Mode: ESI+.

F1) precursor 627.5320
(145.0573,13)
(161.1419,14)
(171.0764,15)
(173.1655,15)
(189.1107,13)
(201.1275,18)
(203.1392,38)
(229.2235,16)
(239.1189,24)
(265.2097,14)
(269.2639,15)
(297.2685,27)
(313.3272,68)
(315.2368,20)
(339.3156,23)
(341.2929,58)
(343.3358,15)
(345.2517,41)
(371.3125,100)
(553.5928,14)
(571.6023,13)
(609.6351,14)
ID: The ion is C41H71O4+. This scan alone may not settle the call. Observed at 2922 s.

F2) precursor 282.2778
(95.0854,11) C7H11+ (C11H25NO lost)
(97.0647,5) C6H9O+ (C12H27N lost)
(97.1010,16) C7H13+ (C11H23NO lost)
(100.0755,8) C5H10NO+ (C13H26 lost)
(109.1010,10) C8H13+ (C10H23NO lost)
(111.0802,6) C7H11O+ (C11H25N lost)
(111.1166,11) C8H15+ (C10H21NO lost)
(114.0911,12) C6H12NO+ (C12H24 lost)
(121.1009,8) C9H13+ (C9H23NO lost)
(123.1165,6) C9H15+ (C9H21NO lost)
(125.0959,5) C8H13O+ (C10H23N lost)
(128.1067,10) C7H14NO+ (C11H22 lost)
(135.1165,13) C10H15+ (C8H21NO lost)
(142.1223,7) C8H16NO+ (C10H20 lost)
(149.1322,12) C11H17+ (C7H19NO lost)
(156.1380,5) C9H18NO+ (C9H18 lost)
(163.1477,8)
(177.1634,6)
(191.1789,5)
(247.2414,38) C18H31+ (H2O + NH3 lost)
(265.2519,34) C18H33O+ (NH3 lost)
(282.2786,100) C18H36NO+ (precursor)
ID: Tentatively the lipid FA 18:1 amide (C18H35NO, [M+H]+). Observed at 2922 s.

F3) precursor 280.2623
(95.0855,36) C7H11+ (C11H23NO lost)
(97.1011,18) C7H13+ (C11H21NO lost)
(109.1010,33) C8H13+ (C10H21NO lost)
(114.0912,15) C6H12NO+ (C12H22 lost)
(121.1010,16) C9H13+ (C9H21NO lost)
(123.1166,22) C9H15+ (C9H19NO lost)
(128.1068,14) C7H14NO+ (C11H20 lost)
(133.1010,16) C10H13+ (C8H21NO lost)
(135.1166,17) C10H15+ (C8H19NO lost)
(137.1322,13) C10H17+ (C8H17NO lost)
(142.1224,10) C8H16NO+ (C10H18 lost)
(147.1166,16) C11H15+ (C7H19NO lost)
(149.1323,17) C11H17+ (C7H17NO lost)
(151.1479,13) C11H19+ (C7H15NO lost)
(161.1322,16)
(163.1478,15) C12H19+ (C6H15NO lost)
(165.1635,15) C12H21+ (C6H13NO lost)
(175.1479,14)
(179.1790,12) C13H23+ (C5H11NO lost)
(245.2259,86) C18H29+ (H2O + NH3 lost)
(263.2366,100) C18H31O+ (NH3 lost)
(280.2629,77) C18H34NO+ (precursor)
ID: Likely formula C18H33NO ([M+H]+, ion C18H34NO+). Observed at 2924 s.

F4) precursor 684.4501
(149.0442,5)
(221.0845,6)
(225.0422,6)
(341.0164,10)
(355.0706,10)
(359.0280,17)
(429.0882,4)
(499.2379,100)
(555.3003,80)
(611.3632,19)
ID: Reads as siloxane background ion. Observed at 2928 s.

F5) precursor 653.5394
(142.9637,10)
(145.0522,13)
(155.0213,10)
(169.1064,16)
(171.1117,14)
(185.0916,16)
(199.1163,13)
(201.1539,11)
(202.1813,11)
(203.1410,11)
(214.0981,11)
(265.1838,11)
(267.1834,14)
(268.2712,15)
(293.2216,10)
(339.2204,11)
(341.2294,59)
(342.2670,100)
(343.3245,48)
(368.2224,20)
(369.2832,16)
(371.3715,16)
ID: Tentative composition C43H71O4+. What was isolated is the M+2 isotope of that ion. Observed at 2942 s.

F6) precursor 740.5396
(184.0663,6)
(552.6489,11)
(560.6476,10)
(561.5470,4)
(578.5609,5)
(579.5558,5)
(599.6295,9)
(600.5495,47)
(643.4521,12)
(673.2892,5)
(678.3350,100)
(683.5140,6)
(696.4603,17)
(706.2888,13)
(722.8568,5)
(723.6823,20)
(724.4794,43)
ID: Tentative composition C38H79NO10P+. Some main peaks are unassigned, so the spectrum may be mixed. Observed at 2945 s.

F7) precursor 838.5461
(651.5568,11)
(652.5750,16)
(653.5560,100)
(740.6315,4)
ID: Tentatively the lipid PS 40:6 (C46H78NO10P, [M+H]+). What was isolated is the M+2 isotope of that ion. Observed at 2947 s.

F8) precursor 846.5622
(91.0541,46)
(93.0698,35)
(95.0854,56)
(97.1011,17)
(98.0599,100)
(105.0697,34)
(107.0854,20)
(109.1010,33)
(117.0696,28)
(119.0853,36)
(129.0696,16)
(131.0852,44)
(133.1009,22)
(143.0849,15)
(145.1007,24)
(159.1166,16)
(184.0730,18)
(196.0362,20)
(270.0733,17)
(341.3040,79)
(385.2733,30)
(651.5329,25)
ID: Fragments with one fitting formula: 159.1166 C12H15+, 145.1007 C11H13+, 143.0849 C11H11+, 133.1009 C10H13+, 131.0852 C10H11+, 129.0696 C10H9+, 119.0853 C9H11+, 117.0696 C9H9+, 109.1010 C8H13+, 107.0854 C8H11+, 105.0697 C8H9+, 98.0599 C5H8NO+, 97.1011 C7H13+, 95.0854 C7H11+, 93.0698 C7H9+, 91.0541 C7H7+. Observed at 2953 s.

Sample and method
Species: Mus musculus
MS platform: LTQ Orbitrap Velos
Material: brain cortex
Method: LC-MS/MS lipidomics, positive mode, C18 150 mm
Time: 6 days
Strain: C57BL/6J
Extract: MPLEx chloroform/methanol, lipid phase
Treatment: wild-type West Nile virus
Data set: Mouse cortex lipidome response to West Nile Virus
